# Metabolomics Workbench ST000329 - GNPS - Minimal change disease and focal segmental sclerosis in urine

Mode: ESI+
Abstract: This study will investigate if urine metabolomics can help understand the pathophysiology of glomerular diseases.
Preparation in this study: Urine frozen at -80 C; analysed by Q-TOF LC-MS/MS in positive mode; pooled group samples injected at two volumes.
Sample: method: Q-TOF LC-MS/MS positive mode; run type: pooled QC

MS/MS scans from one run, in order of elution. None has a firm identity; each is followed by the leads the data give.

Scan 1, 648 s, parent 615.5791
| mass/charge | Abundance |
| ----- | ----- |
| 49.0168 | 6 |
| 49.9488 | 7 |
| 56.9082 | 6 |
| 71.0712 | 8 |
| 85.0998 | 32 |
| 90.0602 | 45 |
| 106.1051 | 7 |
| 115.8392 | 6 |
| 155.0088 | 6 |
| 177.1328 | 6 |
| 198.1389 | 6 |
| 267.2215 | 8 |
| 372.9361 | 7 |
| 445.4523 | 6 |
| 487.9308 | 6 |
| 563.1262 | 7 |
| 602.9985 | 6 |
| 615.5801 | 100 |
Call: Composition C38H76N2NaO2+; not identified further. This ion alone may not settle the call.

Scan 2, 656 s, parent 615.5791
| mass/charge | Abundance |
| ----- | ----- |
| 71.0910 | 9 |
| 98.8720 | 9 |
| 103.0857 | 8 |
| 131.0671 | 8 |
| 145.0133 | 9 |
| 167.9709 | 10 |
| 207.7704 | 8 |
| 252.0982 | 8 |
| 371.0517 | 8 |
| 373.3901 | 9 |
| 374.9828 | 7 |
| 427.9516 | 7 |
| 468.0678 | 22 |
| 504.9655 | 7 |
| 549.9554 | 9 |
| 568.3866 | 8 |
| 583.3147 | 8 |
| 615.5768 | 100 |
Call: Composition C38H76N2NaO2+; not identified further. This ion alone may not settle the call.

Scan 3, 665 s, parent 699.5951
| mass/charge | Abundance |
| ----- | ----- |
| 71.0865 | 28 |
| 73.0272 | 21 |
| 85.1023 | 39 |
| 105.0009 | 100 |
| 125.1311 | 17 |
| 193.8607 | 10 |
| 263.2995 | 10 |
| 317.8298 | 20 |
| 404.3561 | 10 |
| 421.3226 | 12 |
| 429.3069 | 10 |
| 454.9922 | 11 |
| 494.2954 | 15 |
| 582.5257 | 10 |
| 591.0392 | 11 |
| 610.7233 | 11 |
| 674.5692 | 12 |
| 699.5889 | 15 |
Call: Not annotated.

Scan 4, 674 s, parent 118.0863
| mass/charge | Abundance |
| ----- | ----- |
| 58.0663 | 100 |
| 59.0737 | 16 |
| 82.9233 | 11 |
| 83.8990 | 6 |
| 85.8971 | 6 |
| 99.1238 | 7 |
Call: Composition C5H12NO2+; not identified further.

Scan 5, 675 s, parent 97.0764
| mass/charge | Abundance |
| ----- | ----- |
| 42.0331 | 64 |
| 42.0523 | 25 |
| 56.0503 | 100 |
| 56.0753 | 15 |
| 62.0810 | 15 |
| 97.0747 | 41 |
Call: Tentative composition C5H9N2+.

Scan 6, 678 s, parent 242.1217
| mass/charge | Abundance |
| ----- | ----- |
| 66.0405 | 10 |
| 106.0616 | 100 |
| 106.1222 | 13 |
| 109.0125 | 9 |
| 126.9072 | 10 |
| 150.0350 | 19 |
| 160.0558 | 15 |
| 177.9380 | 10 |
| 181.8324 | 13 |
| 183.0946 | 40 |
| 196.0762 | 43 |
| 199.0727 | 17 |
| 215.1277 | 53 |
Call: Tentative composition C12H20NO2S+. The call may need more than this one scan. Much of the strong signal is not assigned to this ion.

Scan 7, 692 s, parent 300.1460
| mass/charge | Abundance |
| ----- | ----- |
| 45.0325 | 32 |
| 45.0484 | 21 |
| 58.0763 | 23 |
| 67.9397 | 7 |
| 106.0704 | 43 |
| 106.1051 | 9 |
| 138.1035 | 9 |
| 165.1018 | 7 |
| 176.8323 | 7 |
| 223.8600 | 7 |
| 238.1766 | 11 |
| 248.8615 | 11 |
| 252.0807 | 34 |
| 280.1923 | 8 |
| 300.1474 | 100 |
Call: Not annotated.

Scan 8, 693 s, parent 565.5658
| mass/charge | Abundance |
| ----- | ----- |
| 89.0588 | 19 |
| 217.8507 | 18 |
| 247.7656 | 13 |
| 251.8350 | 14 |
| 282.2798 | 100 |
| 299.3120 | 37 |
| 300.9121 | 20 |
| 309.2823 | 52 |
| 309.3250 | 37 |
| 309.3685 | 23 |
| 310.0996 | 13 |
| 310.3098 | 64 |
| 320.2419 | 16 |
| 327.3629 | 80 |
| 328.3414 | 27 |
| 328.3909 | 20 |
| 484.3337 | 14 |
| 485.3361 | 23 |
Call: Tentative composition C36H73N2O2+. A better scan would help confirm this. Much of the strong signal is not assigned to this ion.

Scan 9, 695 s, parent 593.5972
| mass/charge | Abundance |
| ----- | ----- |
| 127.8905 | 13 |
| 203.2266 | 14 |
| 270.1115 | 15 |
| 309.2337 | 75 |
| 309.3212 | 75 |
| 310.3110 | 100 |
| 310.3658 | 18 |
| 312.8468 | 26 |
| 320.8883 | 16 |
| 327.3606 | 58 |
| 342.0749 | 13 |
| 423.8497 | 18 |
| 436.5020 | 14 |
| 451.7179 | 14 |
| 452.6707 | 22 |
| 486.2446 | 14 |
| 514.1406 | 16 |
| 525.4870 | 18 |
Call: [M+H]+ of C38H76N2O2; a weak lead is CCCCCCCCCCCCCCCCCC(=O)NCCNC(=O)CCCCCCCCCCCCCCCCC or something close to it. Much of the strong signal is not assigned to this ion.

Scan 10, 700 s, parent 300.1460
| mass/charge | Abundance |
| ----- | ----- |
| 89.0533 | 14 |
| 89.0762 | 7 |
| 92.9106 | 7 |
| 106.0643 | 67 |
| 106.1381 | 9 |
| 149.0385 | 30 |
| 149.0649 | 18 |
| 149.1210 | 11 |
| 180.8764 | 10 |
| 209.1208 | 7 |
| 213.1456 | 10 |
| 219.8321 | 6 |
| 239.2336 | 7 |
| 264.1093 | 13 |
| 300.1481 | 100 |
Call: Formula candidates: C14H23ClN3O2+ (33% of fragment height).

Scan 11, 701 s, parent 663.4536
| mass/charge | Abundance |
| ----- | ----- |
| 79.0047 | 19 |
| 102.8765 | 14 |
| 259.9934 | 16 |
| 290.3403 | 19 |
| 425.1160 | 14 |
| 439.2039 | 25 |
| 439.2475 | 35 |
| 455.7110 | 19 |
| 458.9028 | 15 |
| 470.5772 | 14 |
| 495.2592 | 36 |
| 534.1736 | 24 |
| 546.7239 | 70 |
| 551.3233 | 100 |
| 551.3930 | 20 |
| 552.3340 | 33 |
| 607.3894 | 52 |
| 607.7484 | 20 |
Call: [M+H]+ of C42H63O4P; a weak lead is Tris(2,4-di-tert-butylphenyl)phosphate, CC(C)(C)c1ccc(OP(=O)(Oc2ccc(C(C)(C)C)cc2C(C)(C)C)Oc2ccc(C(C)(C)C)cc2C(C)(C)C)c(C(C)(C)C)c1 or something close to it. Much of the strong signal is not assigned to this ion.

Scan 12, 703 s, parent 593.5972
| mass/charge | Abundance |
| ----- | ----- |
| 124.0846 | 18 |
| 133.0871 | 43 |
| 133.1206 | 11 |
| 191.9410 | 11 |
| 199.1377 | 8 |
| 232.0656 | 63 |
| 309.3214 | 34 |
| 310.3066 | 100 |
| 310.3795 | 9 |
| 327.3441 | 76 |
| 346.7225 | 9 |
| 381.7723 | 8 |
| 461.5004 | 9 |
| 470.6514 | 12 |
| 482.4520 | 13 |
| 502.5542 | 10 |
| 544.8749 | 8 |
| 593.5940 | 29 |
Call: Tentative composition C38H77N2O2+. Much of the strong signal is not assigned to this ion.

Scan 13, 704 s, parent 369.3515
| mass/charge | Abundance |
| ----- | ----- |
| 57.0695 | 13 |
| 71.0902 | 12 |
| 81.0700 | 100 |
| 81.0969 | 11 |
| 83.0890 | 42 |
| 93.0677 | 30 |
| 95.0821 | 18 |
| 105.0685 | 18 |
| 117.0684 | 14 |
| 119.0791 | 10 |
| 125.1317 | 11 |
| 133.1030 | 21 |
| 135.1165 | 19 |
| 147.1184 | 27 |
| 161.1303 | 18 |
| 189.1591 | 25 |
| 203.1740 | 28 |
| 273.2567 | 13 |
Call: Composition C27H45+; not identified further. Much of the strong signal is not assigned to this ion.

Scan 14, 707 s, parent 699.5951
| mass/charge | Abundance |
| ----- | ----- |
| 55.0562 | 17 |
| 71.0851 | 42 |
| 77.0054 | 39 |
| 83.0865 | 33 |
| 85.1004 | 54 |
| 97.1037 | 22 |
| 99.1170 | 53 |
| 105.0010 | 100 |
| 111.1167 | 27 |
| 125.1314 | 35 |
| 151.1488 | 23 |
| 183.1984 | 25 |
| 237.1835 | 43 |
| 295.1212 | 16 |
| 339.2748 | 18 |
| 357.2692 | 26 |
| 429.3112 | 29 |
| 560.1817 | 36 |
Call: Tentative composition C42H83O5S+. A better scan would help confirm this.
Possible structures for C42H82O5S [M+H]+ (probability): octadecyl 3-(3-octadecoxy-3-oxopropyl)sulfinylpropanoate, CCCCCCCCCCCCCCCCCCOC(=O)CCS(=O)CCC(=O)OCCCCCCCCCCCCCCCCCC (0.24); not listed (0.76)
Peak formulas, by exact mass: m/z 237.1835 C15H25O2+; m/z 125.1314 C9H17+; m/z 111.1167 C8H15+; m/z 105.0010 C3H5O2S+; m/z 99.1170 C7H15+; m/z 85.1004 C6H13+; m/z 77.0054 C2H5OS+; m/z 71.0851 C5H11+

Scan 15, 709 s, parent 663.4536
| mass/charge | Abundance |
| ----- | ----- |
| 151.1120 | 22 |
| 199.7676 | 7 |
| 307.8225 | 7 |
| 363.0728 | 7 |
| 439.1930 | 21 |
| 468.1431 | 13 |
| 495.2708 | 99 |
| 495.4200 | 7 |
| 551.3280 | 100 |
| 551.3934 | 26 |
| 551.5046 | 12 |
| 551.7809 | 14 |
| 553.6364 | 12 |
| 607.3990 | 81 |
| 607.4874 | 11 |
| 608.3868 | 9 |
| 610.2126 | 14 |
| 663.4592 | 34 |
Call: [M+H]+ of C42H63O4P; a weak lead is Tris(2,4-di-tert-butylphenyl)phosphate, CC(C)(C)c1ccc(OP(=O)(Oc2ccc(C(C)(C)C)cc2C(C)(C)C)Oc2ccc(C(C)(C)C)cc2C(C)(C)C)c(C(C)(C)C)c1 or something close to it. Much of the strong signal is not assigned to this ion.
